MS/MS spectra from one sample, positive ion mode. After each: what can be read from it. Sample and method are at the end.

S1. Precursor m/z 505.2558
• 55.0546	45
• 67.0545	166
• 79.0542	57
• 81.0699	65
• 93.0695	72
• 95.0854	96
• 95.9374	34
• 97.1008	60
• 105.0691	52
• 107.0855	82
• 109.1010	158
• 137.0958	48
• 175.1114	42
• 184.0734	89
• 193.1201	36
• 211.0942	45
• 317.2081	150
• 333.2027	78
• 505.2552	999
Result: Small ions: 137.0958 C9H13O+, 109.1010 C8H13+, 107.0855 C8H11+, 97.1008 C7H13+, 95.0854 C7H11+, 93.0695 C7H9+, 81.0699 C6H9+, 79.0542 C6H7+, 67.0545 C5H7+, 55.0546 C4H7+. Formula candidates: C29H38NaO6+ 0.22. Eluted at 6.7 min.

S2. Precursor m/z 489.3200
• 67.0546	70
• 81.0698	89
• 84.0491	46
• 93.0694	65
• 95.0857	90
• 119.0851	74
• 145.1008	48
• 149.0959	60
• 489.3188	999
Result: Tentative composition C29H45O6+. This scan alone may not settle the call. (p = 0.69). Eluted at 6.7 min.
Peak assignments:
- 67.0546 C5H7+
- 81.0698 C6H9+
- 93.0694 C7H9+
- 95.0857 C7H11+
- 119.0851 C9H11+
- 145.1008 C11H13+
- 149.0959 C10H13O+
- 489.3188 precursor
Ranked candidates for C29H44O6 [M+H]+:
- CC(=O)OC1CCC2(C)C(CCC3C2CC(=O)C2(C)C3CC3OC(O)(C4CC(C)CO4)C(C)C32)C1: 11%
- not listed: 89%

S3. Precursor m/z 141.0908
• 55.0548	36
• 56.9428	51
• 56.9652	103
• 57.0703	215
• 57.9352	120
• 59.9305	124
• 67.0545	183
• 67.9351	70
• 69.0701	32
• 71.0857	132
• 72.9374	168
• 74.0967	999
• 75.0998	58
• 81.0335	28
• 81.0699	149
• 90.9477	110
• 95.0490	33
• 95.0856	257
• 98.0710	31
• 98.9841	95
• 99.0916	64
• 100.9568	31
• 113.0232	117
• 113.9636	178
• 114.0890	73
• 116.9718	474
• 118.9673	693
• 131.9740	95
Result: C8H13O2+; most likely C8H12O2 as [M+H]+. No structure assigned. Eluted at 6.8 min.

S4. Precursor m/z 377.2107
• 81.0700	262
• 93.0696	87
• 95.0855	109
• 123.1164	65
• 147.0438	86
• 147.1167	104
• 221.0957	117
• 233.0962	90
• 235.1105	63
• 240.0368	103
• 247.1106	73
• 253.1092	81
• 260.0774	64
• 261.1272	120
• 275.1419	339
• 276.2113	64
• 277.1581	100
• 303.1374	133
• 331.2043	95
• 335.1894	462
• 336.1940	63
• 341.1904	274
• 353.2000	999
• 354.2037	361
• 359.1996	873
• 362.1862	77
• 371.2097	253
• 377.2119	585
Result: Precursor loses H2O to 359.1996, 2 H2O to 341.1904. Small ions: 147.1167 C11H15+, 123.1164 C9H15+, 95.0855 C7H11+, 93.0696 C7H9+, 81.0700 C6H9+. Eluted at 6.8 min.

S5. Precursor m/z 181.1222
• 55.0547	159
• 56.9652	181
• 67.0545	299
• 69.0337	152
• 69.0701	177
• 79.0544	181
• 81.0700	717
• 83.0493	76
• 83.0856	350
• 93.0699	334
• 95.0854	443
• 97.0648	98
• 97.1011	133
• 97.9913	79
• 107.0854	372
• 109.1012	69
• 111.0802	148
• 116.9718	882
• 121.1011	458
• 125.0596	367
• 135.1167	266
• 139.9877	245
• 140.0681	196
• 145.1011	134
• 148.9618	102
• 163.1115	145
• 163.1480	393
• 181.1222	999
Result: C11H17O2+; most likely C11H16O2 as [M+H]+. No structure assigned. (p = 0.90). Eluted at 6.8 min.
Peak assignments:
- 55.0547 C4H7+
- 67.0545 C5H7+
- 69.0337 C4H5O+
- 69.0701 C5H9+
- 79.0544 C6H7+
- 81.0700 C6H9+
- 83.0493 C5H7O+ (C6H10O lost)
- 83.0856 C6H11+ (C5H6O2 lost)
- 93.0699 C7H9+ (C4H8O2 lost)
- 95.0854 C7H11+ (C4H6O2 lost)
- 97.0648 C6H9O+ (C5H8O lost)
- 97.1011 C7H13+ (C4H4O2 lost)
- 107.0854 C8H11+ (C3H6O2 lost)
- 109.1012 C8H13+ (C3H4O2 lost)
- 111.0802 C7H11O+ (C4H6O lost)
- 121.1011 C9H13+ (C2H4O2 lost)
- 125.0596 C7H9O2+ (C4H8 lost)
- 135.1167 C10H15+ (CH2O2 lost)
- 145.1011 C11H13+ (2 H2O lost)
- 163.1115 C11H15O+ (H2O lost)
- 181.1222 precursor

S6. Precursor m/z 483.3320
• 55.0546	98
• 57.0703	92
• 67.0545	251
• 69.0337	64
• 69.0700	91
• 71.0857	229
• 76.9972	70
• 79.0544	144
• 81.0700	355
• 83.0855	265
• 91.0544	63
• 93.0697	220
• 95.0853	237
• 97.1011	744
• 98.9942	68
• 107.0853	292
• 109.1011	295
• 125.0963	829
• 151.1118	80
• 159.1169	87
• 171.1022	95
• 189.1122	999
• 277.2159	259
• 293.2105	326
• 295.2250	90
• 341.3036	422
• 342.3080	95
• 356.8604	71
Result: Tentative composition C27H47O7+. This ion alone may not settle the call. (p = 0.51). Eluted at 6.8 min.
Peak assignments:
- 55.0546 C4H7+
- 57.0703 C4H9+
- 67.0545 C5H7+
- 69.0337 C4H5O+
- 69.0700 C5H9+
- 71.0857 C5H11+
- 79.0544 C6H7+
- 81.0700 C6H9+
- 83.0855 C6H11+
- 91.0544 C7H7+
- 93.0697 C7H9+
- 95.0853 C7H11+
- 97.1011 C7H13+
- 107.0853 C8H11+
- 109.1011 C8H13+
- 125.0963 C8H13O+
- 151.1118 C10H15O+
- 159.1169 C12H15+
- 171.1022 C9H15O3+
- 189.1122 C9H17O4+
- 277.2159 C18H29O2+
- 293.2105 C18H29O3+
- 341.3036 C21H41O3+

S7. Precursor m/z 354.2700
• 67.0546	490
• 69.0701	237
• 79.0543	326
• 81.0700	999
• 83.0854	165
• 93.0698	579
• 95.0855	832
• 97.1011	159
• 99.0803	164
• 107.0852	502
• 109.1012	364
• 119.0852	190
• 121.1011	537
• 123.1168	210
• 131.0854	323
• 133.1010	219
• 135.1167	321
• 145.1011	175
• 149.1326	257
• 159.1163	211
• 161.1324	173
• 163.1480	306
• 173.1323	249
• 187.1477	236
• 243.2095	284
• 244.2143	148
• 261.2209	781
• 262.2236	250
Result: Small ions: 149.1326 C11H17+, 145.1011 C11H13+, 135.1167 C10H15+, 133.1010 C10H13+, 131.0854 C10H11+, 123.1168 C9H15+, 121.1011 C9H13+, 119.0852 C9H11+, 109.1012 C8H13+, 107.0852 C8H11+, 99.0803 C6H11O+, 97.1011 C7H13+, 95.0855 C7H11+, 93.0698 C7H9+, 83.0854 C6H11+, 81.0700 C6H9+, 79.0543 C6H7+, 69.0701 C5H9+, 67.0546 C5H7+. Eluted at 6.9 min.

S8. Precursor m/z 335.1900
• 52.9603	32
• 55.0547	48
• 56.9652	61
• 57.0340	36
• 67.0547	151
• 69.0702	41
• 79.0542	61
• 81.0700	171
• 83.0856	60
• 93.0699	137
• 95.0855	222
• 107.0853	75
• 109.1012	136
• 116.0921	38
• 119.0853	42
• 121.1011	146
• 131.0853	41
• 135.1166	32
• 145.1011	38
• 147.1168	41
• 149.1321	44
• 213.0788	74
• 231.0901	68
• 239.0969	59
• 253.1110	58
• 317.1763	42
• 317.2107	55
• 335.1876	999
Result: Small ions: 149.1321 C11H17+, 147.1168 C11H15+, 145.1011 C11H13+, 135.1166 C10H15+, 131.0853 C10H11+, 121.1011 C9H13+, 119.0853 C9H11+, 109.1012 C8H13+, 107.0853 C8H11+, 95.0855 C7H11+, 93.0699 C7H9+, 83.0856 C6H11+, 81.0700 C6H9+, 79.0542 C6H7+, 69.0702 C5H9+, 67.0547 C5H7+, 57.0340 C3H5O+, 55.0547 C4H7+. Formula candidates: C18H33Cl2O+ 0.11. Eluted at 6.9 min.

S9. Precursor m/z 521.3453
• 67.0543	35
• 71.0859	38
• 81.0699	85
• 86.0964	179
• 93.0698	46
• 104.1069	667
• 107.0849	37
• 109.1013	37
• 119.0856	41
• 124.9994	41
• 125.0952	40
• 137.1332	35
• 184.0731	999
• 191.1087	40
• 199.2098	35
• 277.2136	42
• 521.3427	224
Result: Small ions: 104.1069 C5H14NO+, 86.0964 C5H12N+, 81.0699 C6H9+. Commonly read as 104.1069 (choline), though other structures fit. Eluted at 6.9 min.

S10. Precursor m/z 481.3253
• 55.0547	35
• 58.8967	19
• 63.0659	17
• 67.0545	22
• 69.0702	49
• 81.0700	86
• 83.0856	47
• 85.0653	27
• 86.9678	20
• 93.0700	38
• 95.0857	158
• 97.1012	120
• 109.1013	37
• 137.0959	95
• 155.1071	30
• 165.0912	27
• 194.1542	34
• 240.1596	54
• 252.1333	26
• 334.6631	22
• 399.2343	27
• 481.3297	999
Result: Small ions: 165.0912 C10H13O2+, 155.1071 C9H15O2+, 137.0959 C9H13O+, 109.1013 C8H13+, 97.1012 C7H13+, 95.0857 C7H11+, 93.0700 C7H9+, 85.0653 C5H9O+, 83.0856 C6H11+, 81.0700 C6H9+, 69.0702 C5H9+, 67.0545 C5H7+, 55.0547 C4H7+. Formula candidates: C26H45N2O6+ 0.13. Eluted at 7.0 min.

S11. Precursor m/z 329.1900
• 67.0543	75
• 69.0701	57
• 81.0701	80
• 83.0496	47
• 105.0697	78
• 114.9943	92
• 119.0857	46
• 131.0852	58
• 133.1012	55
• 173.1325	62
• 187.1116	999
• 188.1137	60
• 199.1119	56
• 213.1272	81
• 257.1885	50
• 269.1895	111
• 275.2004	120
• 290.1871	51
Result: Formula candidates: C24H25O+ 0.78. If C24H25O+: peaks explained: 213.1272 C15H17O+, 199.1119 C14H15O+, 187.1116 C13H15O+, 173.1325 C13H17+, 133.1012 C10H13+, 131.0852 C10H11+, 119.0857 C9H11+, 105.0697 C8H9+, 83.0496 C5H7O+, 81.0701 C6H9+, 69.0701 C5H9+, 67.0543 C5H7+. Eluted at 7.1 min.

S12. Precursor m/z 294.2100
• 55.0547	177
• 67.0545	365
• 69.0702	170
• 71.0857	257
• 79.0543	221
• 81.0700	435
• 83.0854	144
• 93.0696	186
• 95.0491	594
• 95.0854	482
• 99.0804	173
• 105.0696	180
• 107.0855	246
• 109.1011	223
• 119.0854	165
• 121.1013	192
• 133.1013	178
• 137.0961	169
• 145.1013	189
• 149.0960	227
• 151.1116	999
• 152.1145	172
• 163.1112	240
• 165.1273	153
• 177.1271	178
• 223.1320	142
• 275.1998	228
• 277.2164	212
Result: Small ions: 93.0696 C7H9+, 83.0854 C6H11+, 81.0700 C6H9+, 79.0543 C6H7+, 71.0857 C5H11+, 69.0702 C5H9+, 67.0545 C5H7+, 55.0547 C4H7+. Eluted at 7.1 min.

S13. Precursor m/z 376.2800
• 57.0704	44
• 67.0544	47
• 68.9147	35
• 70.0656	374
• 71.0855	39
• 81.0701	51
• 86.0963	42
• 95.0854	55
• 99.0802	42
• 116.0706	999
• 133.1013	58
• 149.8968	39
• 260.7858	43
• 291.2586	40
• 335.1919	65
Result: Formula candidates: C18H38N3O5+ 0.70. If C18H38N3O5+: assigned ions: 133.1013 C10H13+, 116.0706 C5H10NO2+, 99.0802 C6H11O+, 95.0854 C7H11+, 86.0963 C5H12N+, 81.0701 C6H9+, 70.0656 C4H8N+, 67.0544 C5H7+, 57.0704 C4H9+. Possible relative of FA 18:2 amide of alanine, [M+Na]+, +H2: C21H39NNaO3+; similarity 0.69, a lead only. Eluted at 7.2 min.

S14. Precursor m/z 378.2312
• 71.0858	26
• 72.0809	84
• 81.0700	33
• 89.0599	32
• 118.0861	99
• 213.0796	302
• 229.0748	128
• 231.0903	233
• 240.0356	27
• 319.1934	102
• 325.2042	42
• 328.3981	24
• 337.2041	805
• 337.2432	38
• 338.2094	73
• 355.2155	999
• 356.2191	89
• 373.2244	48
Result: Small ions: 118.0861 C5H12NO2+, 72.0809 C4H10N+. Eluted at 7.3 min.

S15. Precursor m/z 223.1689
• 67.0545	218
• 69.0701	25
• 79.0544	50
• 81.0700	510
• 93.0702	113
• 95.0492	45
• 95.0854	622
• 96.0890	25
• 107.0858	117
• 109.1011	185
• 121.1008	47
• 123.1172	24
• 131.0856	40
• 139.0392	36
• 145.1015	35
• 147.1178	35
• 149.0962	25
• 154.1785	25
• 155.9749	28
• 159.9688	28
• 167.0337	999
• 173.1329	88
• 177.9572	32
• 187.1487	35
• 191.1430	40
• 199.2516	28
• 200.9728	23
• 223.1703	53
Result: The ion is C14H23O2+. (p = 1.00). Eluted at 7.3 min.
Peak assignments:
- 67.0545 C5H7+
- 79.0544 C6H7+
- 81.0700 C6H9+
- 93.0702 C7H9+
- 95.0492 C6H7O+
- 95.0854 C7H11+
- 107.0858 C8H11+
- 109.1011 C8H13+
- 121.1008 C9H13+
- 173.1329 C13H17+ (CH6O2 lost)
- 223.1703 precursor

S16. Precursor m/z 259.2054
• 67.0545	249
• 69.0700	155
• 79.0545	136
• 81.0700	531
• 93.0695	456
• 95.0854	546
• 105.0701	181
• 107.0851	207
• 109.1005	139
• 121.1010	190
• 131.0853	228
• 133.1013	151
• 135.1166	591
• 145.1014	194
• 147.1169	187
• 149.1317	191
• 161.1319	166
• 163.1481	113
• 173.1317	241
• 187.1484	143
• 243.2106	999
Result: The ion is C18H27O+. (p = 1.00). Eluted at 7.4 min.
Peak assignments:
- 67.0545 C5H7+
- 69.0700 C5H9+
- 79.0545 C6H7+
- 81.0700 C6H9+
- 93.0695 C7H9+
- 95.0854 C7H11+
- 105.0701 C8H9+
- 107.0851 C8H11+
- 109.1005 C8H13+
- 121.1010 C9H13+
- 131.0853 C10H11+
- 133.1013 C10H13+
- 135.1166 C10H15+
- 145.1014 C11H13+
- 147.1169 C11H15+
- 149.1317 C11H17+
- 161.1319 C12H17+ (C6H10O lost)
- 163.1481 C12H19+ (C6H8O lost)
- 173.1317 C13H17+ (C5H10O lost)
- 187.1484 C14H19+ (C4H8O lost)

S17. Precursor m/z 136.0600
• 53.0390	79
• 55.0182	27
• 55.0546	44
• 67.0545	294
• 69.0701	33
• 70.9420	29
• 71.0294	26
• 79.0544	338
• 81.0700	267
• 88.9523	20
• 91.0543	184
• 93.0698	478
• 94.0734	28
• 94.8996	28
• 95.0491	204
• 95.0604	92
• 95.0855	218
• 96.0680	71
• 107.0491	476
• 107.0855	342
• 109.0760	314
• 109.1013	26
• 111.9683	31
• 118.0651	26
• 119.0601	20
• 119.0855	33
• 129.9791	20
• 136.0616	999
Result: Small ions: 69.0701 C5H9+, 67.0545 C5H7+. Eluted at 7.4 min.

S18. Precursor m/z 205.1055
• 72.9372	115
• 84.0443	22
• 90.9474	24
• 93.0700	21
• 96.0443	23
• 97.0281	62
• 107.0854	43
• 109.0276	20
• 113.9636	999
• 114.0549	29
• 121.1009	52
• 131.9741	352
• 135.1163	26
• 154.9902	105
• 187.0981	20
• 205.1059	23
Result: Small ions: 121.1009 C9H13+. Eluted at 7.5 min.

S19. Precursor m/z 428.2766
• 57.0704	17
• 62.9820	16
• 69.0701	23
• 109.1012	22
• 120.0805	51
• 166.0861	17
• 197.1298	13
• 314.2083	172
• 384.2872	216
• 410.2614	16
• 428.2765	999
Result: C24H39NNaO4+; most likely C24H39NO4 as [M+Na]+. No structure assigned. (p = 0.73). Eluted at 7.5 min.
Peak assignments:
- 57.0704 C4H9+
- 69.0701 C5H9+
- 109.1012 C8H13+
- 120.0805 C8H10N+
- 166.0861 C9H12NO2+
- 314.2083 C18H29NNaO2+
- 384.2872 C23H39NNaO2+ (CO2 lost)
- 428.2765 precursor

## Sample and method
Source given for the study: C57BL/6N
Acquired on: Q Exactive
Latitude and longitude as deposited: 42.06 N, 87.67 W
Material: control food
Method: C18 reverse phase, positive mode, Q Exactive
Extract: methanol-water (1:1)
Time: pre sleep deprivation
Data set: ONR Primary - Stool
Repository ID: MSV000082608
